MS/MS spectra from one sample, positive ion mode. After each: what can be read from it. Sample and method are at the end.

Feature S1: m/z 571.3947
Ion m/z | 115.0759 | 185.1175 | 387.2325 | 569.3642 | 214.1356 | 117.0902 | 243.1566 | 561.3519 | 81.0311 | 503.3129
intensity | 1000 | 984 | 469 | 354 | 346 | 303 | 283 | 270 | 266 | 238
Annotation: Formula: undetermined. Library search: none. Elutes at 7.2 min.

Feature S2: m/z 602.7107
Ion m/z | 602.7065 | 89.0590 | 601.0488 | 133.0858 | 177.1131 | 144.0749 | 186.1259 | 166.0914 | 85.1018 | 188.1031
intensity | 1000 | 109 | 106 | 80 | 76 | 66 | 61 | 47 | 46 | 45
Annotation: By mass alone: 133.0858 C6H13O3+, 89.0590 C4H9O2+. Formula: undetermined. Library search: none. Elutes at 7.2 min.

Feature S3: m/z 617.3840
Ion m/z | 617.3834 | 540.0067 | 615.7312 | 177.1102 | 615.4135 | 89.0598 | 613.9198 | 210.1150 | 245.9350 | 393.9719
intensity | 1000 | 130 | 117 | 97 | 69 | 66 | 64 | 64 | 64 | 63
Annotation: By mass alone: 89.0598 C4H9O2+. Formula: undetermined. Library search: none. Elutes at 7.2 min.

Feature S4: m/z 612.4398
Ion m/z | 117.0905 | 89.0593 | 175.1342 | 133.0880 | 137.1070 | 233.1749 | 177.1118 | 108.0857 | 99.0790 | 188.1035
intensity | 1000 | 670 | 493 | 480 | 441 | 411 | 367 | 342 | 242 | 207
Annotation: By mass alone: 137.1070 C8H13N2+, 89.0593 C4H9O2+. Formula: undetermined. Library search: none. Elutes at 7.2 min.

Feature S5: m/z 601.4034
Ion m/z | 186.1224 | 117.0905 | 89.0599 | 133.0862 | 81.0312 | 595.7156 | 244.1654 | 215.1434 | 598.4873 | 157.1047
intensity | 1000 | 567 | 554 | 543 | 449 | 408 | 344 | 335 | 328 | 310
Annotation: By mass alone: 133.0862 C6H13O3+, 117.0905 C6H13O2+, 89.0599 C4H9O2+. Formula: undetermined. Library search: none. Elutes at 7.2 min.

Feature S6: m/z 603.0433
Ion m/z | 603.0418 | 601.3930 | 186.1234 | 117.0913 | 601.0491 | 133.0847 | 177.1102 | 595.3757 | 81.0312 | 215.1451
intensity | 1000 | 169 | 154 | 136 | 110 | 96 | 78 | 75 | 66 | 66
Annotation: By mass alone: 117.0913 C6H13O2+. Formula: undetermined. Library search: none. Elutes at 7.2 min.

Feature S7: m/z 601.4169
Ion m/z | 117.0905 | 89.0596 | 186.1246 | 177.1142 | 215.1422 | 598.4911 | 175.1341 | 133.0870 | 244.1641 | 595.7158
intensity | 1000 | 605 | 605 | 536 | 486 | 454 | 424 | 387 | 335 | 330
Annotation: By mass alone: 117.0905 C6H13O2+, 89.0596 C4H9O2+. Formula: undetermined. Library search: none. Elutes at 7.2 min.

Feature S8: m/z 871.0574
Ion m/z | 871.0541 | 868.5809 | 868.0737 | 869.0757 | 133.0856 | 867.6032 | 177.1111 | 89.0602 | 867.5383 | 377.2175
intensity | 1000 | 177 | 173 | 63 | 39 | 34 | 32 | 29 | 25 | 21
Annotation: By mass alone: 133.0856 C6H13O3+, 89.0602 C4H9O2+. Formula: undetermined. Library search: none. Elutes at 7.2 min.

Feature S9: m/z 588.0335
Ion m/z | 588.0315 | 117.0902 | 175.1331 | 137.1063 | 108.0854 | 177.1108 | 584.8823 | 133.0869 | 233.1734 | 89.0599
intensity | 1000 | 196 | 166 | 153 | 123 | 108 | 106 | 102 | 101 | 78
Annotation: By mass alone: 137.1063 C8H13N2+, 89.0599 C4H9O2+. Formula: undetermined. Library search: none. Elutes at 7.2 min.

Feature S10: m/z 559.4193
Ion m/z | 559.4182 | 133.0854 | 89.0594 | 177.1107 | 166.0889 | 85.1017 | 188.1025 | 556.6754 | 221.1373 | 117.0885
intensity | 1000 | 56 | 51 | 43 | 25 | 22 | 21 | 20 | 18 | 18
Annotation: Ion formula probably C29H60NaO8+. This scan alone may not settle the call. Elutes at 7.2 min.

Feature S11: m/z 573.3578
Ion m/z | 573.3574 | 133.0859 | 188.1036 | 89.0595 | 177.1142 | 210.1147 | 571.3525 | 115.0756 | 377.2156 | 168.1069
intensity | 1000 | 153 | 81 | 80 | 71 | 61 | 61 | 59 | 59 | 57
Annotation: By mass alone: 133.0859 C6H13O3+, 115.0756 C6H11O2+, 89.0595 C4H9O2+. Formula: undetermined. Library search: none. Elutes at 7.3 min.

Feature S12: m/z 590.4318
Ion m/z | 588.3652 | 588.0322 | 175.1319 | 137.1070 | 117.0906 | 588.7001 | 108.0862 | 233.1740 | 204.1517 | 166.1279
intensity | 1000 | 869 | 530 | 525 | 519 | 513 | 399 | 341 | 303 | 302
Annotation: By mass alone: 137.1070 C8H13N2+, 117.0906 C6H13O2+. Formula: undetermined. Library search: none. Elutes at 7.3 min.

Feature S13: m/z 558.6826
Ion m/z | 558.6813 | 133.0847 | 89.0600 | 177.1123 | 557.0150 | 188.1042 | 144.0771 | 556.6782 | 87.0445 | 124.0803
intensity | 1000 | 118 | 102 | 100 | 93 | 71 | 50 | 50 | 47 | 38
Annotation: By mass alone: 89.0600 C4H9O2+, 87.0445 C4H7O2+. Formula: undetermined. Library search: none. Elutes at 7.3 min.

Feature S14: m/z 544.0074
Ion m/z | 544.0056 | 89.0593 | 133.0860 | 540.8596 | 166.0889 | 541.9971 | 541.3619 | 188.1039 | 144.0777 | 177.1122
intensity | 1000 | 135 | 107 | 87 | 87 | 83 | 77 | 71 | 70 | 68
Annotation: By mass alone: 133.0860 C6H13O3+, 89.0593 C4H9O2+. Formula: undetermined. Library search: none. Elutes at 7.3 min.

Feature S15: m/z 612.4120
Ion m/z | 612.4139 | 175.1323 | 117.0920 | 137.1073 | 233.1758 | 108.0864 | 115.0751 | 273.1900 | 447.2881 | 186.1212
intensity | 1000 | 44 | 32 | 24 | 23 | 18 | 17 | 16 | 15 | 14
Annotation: By mass alone: 137.1073 C8H13N2+, 115.0751 C6H11O2+. Formula: undetermined. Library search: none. Elutes at 7.3 min.
